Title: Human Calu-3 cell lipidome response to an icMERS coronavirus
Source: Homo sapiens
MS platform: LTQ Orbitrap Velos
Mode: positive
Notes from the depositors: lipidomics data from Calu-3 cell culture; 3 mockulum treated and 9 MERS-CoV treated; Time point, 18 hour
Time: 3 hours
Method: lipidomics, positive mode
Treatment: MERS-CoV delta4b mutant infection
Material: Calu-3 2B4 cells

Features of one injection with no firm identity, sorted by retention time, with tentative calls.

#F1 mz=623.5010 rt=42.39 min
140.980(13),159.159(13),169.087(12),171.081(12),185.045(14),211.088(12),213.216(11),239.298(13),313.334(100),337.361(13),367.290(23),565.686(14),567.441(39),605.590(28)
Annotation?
The ion is C41H67O4+. This scan alone may not settle the call. Some main peaks are unassigned, so the spectrum may be mixed.

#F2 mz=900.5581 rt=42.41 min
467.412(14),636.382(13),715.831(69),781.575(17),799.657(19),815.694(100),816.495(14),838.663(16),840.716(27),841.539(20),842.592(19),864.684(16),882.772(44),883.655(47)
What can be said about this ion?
Tentative composition C47H83NO13P+. Another ion of the same compound would help confirm this. Some main peaks are unassigned, so the spectrum may be mixed.

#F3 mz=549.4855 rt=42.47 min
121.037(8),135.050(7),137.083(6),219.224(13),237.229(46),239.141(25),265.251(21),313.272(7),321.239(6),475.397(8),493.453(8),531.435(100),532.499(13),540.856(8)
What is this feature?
The ion is C35H65O4+. This scan alone may not settle the call.

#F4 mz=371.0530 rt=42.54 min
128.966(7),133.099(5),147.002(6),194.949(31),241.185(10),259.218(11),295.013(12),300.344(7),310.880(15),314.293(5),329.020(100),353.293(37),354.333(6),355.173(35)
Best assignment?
Reads as metal adduct ion. This scan alone may not settle the call. Confidence 0.76.

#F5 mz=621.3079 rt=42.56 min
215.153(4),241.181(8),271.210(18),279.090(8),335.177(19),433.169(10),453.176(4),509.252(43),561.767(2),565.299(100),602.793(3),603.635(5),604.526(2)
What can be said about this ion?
The ion is C33H51O7P2+. This scan alone may not settle the call. Some main peaks are unassigned, so the spectrum may be mixed.

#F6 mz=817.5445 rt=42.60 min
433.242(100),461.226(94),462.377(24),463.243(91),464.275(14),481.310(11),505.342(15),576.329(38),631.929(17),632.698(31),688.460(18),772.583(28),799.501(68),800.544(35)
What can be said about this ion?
Tentative composition C46H78N2O8P+. This scan alone may not settle the call.

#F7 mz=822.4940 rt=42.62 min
164.007(6) C4H3N3NaO3+,219.174(13) C15H23O+,241.156(3) C15H22NaO+,282.146(3) C16H21NNaO2+,325.152(6) C17H22N2NaO3+,368.158(23) C18H23N3NaO4+,370.173(3) C18H25N3NaO4+,382.173(4) C19H25N3NaO4+,386.168(15) C18H25N3NaO5+,586.324(32) C33H45N3NaO5+,601.347(5) C36H50NaO6+,604.335(13),766.439(6) C44H61N3NaO7+ (loss of C4H8),822.502(100) C48H69N3NaO7+ precursor
Annotation?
Likely formula C48H69N3O7 ([M+Na]+, ion C48H69N3NaO7+). Confidence 0.89.
Candidates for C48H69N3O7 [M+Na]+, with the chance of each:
7% CC(C)(C)c1cc(Cn2c(=O)n(Cc3cc(C(C)(C)C)c(O)c(C(C)(C)C)c3)c(=O)n(Cc3cc(C(C)(C)C)c(O)c(C(C)(C)CO)c3)c2=O)cc(C(C)(C)C)c1O (in silico)
4% CC(C)(C)c1cc(Cn2c(=O)n(Cc3cc(C(C)(C)C)c(O)c(C(C)(C)C)c3)c(=O)n(C(O)c3cc(C(C)(C)C)c(O)c(C(C)(C)C)c3)c2=O)cc(C(C)(C)C)c1O (in silico)
4% CC(C)(C)c1cc(Cn2c(=O)n(Cc3cc(C(C)(C)C)c(O)c(C(C)(C)C)c3)c(=O)n(Cc3cc(C(C)(C)C)c(O)c(C(C)(C)C)c3O)c2=O)cc(C(C)(C)C)c1O (in silico)
85% other

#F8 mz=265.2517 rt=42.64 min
95.085(11) C7H11+,97.101(13) C7H13+,109.101(9) C8H13+,111.080(5) C7H11O+,111.117(8) C8H15+,121.101(6) C9H13+,123.117(5) C9H15+,135.117(10) C10H15+,149.132(8) C11H17+,163.148(5) C12H19+,222.976(13),223.978(9),247.242(22) C18H31+ (loss of H2O),265.252(100) C18H33O+ precursor
Best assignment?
The ion is C18H33O+. Likely class: Fatty Acyls. Confidence 1.00.

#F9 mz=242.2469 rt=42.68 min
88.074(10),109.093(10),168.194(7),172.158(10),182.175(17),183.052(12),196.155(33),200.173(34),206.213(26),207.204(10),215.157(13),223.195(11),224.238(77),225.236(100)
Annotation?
Tentative composition C15H32NO+. Some main peaks are unassigned, so the spectrum may be mixed.

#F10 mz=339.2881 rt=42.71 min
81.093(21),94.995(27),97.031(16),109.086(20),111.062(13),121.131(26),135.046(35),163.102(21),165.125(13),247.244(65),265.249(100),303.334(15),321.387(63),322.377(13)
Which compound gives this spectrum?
The ion is C21H39O3+. This scan alone may not settle the call. Some main peaks are unassigned, so the spectrum may be mixed.

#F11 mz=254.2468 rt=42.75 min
95.085(3) C7H11+,97.101(5) C7H13+,109.101(3) C8H13+,114.091(5) C6H12NO+,121.101(3) C9H13+,123.117(3) C9H15+,128.107(4) C7H14NO+,135.117(5) C10H15+,142.123(4) C8H16NO+,149.133(5),163.148(4),219.211(25) C16H27+ (loss of H2O + NH3),237.221(25) C16H29O+ (loss of NH3),254.248(100) C16H32NO+ precursor
Which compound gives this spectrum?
A weak lead: FA 16:1 amide, C16H31NO, [M+H]+. Confidence 0.55.

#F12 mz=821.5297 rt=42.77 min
120.966(5),184.073(12) C9H12O4+•,269.226(4) C20H29+,293.225(8) C15H34O3P+,311.237(19) C22H31O+,339.289(100) C21H39O3+,363.292(5),367.262(5),385.273(38) C25H37O3+,459.247(21),483.247(26),649.517(5),723.529(5) C42H76O7P+ (loss of C4H2O3),821.523(16) C46H78O10P+ precursor
What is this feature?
Likely formula C46H77O10P ([M+H]+, ion C46H78O10P+). Likely class: Glycerophospholipids. Confidence 0.78.

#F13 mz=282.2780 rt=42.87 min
95.085(8) C7H11+,97.101(13) C7H13+,109.101(7) C8H13+,111.117(10) C8H15+,114.091(10) C6H12NO+,121.101(7) C9H13+,128.107(9) C7H14NO+,135.117(11) C10H15+,142.123(7) C8H16NO+,149.133(10) C11H17+,163.148(7),247.242(35) C18H31+ (loss of H2O + NH3),265.253(31) C18H33O+ (loss of NH3),282.279(100) C18H36NO+ precursor
What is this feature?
A weak lead: FA 18:1 amide, C18H35NO, [M+H]+. Confidence 0.61.

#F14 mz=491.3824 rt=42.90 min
293.144(7),329.726(6),393.377(8),409.082(6),417.343(9),419.269(6),431.469(15),433.400(12),445.507(6),455.334(17),473.375(100) C29H49N2O3+ (loss of H2O),474.282(28),482.565(7),483.368(10)
Annotation?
Tentative composition C29H51N2O4+. Confidence 0.76.

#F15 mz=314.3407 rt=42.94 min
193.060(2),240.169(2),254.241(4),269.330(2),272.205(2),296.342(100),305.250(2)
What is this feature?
Tentative composition C20H44NO+. This scan alone may not settle the call.

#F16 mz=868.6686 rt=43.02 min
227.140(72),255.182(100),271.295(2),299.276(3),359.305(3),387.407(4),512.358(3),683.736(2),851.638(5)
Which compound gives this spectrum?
The ion is C46H94NO13+. Likely class: Glycerolipids. This scan alone may not settle the call. Confidence 0.92.

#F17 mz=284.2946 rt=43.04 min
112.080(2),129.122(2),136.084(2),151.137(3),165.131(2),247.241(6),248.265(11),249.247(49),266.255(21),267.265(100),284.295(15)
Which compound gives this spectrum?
Tentative composition C18H38NO+.

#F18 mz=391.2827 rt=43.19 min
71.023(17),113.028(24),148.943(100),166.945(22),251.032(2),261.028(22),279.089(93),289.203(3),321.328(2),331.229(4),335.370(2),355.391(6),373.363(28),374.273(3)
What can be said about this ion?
Tentative composition C24H39O4+. This scan alone may not settle the call. Some main peaks are unassigned, so the spectrum may be mixed.

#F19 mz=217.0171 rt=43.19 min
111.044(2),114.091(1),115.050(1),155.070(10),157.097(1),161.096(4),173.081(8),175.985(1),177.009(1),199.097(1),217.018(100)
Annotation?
Not annotated.

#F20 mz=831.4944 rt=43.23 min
264.942(3),282.978(100),505.403(2),549.559(28) C37H73O2+,571.528(29) C35H71O5+,589.563(5)
Identity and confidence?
Likely the lipid PI 32:1 (C41H77O13P, [M+Na]+). This scan alone may not settle the call. Confidence 0.90.

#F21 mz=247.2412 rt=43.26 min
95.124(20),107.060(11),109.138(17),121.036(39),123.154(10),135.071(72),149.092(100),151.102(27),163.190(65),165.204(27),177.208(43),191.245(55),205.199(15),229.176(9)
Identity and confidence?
The ion is C18H31+. This scan alone may not settle the call. Some main peaks are unassigned, so the spectrum may be mixed.

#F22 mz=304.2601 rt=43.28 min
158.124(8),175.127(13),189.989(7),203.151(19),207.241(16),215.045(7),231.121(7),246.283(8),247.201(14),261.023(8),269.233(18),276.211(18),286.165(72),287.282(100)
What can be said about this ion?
The ion is C18H35NNaO+. Another ion of the same compound would help confirm this. Some main peaks are unassigned, so the spectrum may be mixed.

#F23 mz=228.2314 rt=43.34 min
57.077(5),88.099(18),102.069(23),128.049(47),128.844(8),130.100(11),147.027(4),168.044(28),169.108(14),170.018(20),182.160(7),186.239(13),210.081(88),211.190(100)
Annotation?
Tentative composition C14H30NO+. This scan alone may not settle the call. Some main peaks are unassigned, so the spectrum may be mixed.

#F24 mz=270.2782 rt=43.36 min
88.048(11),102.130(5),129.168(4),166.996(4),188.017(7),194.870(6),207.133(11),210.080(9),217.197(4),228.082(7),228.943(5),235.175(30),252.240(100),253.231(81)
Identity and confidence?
Tentative composition C17H36NO+. This scan alone may not settle the call. Some main peaks are unassigned, so the spectrum may be mixed.

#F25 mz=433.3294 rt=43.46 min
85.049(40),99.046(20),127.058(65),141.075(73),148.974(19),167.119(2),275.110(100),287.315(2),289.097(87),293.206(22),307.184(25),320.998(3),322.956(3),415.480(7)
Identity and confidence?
Tentative composition C27H45O4+. This scan alone may not settle the call. Some main peaks are unassigned, so the spectrum may be mixed.

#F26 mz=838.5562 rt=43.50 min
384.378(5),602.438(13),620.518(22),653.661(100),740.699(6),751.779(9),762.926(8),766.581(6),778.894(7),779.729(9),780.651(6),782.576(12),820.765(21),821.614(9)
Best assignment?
Tentative composition C46H81NO10P+. Some main peaks are unassigned, so the spectrum may be mixed.

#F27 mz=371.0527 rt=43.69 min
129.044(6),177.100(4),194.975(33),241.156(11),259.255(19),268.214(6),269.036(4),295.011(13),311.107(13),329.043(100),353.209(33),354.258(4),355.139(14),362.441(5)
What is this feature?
Reads as metal adduct ion. This scan alone may not settle the call. Confidence 0.76.

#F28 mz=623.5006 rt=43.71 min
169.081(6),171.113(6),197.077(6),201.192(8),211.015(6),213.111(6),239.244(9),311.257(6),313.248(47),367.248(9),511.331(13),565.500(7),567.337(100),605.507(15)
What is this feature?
Tentative composition C41H67O4+. Some main peaks are unassigned, so the spectrum may be mixed.

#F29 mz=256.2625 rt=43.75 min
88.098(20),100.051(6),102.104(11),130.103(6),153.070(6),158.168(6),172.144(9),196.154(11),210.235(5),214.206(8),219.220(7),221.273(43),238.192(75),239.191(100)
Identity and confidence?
Tentative composition C16H34NO+. This scan alone may not settle the call. Some main peaks are unassigned, so the spectrum may be mixed.
